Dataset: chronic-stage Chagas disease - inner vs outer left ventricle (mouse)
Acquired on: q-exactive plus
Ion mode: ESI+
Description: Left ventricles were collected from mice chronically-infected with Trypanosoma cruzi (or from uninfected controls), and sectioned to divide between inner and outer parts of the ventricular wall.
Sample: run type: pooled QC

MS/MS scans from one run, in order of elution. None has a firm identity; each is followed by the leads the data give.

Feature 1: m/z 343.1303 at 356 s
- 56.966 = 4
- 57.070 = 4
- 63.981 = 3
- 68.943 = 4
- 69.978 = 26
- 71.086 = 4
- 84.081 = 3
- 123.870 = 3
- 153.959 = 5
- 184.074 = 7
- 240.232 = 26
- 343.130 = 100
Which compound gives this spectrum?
Fragments with one fitting formula: 84.081 C5H10N+, 71.086 C5H11+, 57.070 C4H9+.

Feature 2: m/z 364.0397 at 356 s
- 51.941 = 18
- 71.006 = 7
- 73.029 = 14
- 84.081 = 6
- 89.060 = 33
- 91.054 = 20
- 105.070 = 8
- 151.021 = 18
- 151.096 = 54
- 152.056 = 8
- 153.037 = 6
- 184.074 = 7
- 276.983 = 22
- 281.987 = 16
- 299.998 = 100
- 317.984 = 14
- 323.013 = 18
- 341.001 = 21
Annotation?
Fragments with one fitting formula: 105.070 C8H9+, 91.054 C7H7+, 89.060 C4H9O2+, 84.081 C5H10N+, 73.029 C3H5O2+.

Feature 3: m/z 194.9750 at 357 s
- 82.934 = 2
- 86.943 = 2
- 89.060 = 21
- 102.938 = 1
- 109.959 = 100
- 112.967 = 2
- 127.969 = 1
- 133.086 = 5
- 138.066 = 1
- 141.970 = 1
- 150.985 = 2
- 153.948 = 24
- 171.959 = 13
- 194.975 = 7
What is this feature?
Likely inorganic or metal-containing ion.

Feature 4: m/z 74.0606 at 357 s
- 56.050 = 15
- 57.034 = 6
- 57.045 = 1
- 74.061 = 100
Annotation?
Tentative composition C3H8NO+.
Ranked candidates for C3H7NO [M+H]+: 2-aminoprop-2-en-1-ol, C=C(N)CO (0.09); N-Methylacetamide, CNC(C)=O (0.08); Propanamide, CCC(N)=O (0.07); Aminoacetone, CC(=O)CN (0.06); 3-aminoprop-2-en-1-ol, NC=CCO (0.06); none of these (0.64)
Peak formulas, by exact mass: 74.061 precursor; 57.034 C3H5O+ (NH3 lost); 56.050 C3H6N+ (H2O lost)

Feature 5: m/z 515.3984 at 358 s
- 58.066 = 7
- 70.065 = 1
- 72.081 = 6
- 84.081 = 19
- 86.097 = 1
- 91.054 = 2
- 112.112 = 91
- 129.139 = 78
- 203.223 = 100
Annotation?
Fragments with one fitting formula: 129.139 C7H17N2+, 112.112 C7H14N+, 84.081 C5H10N+, 72.081 C4H10N+, 58.066 C3H8N+.

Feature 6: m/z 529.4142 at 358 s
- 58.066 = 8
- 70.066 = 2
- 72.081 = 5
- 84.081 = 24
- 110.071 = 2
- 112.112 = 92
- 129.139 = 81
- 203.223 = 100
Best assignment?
Fragments with one fitting formula: 129.139 C7H17N2+, 112.112 C7H14N+, 84.081 C5H10N+, 58.066 C3H8N+.

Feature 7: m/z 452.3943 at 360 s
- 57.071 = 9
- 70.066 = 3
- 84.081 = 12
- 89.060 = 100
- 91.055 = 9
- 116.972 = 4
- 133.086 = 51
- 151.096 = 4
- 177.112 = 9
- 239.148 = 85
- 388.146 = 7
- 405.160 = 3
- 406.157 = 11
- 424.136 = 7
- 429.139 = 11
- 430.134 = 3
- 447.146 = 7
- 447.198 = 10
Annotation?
Tentatively CCCCCCCCCCCCCCOCCOCCOCCOCCOCCO or a related isomer (C24H50O6, [M+NH4]+). Likely class: Organooxygen compounds.
Ranked candidates for C24H50O6 [M+NH4]+: CCCCCCCCCCCCCCOCCOCCOCCOCCOCCO (0.42); none of these (0.58)
Peak formulas, by exact mass: 239.148 C10H23O6+; 91.055 C7H7+; 57.071 C4H9+

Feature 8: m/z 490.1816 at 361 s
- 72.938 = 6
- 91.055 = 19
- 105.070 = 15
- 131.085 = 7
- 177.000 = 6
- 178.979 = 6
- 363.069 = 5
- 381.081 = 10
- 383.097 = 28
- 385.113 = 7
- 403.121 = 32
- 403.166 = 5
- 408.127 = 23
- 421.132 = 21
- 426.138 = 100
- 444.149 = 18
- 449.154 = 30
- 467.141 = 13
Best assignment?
Likely metal adduct ion.
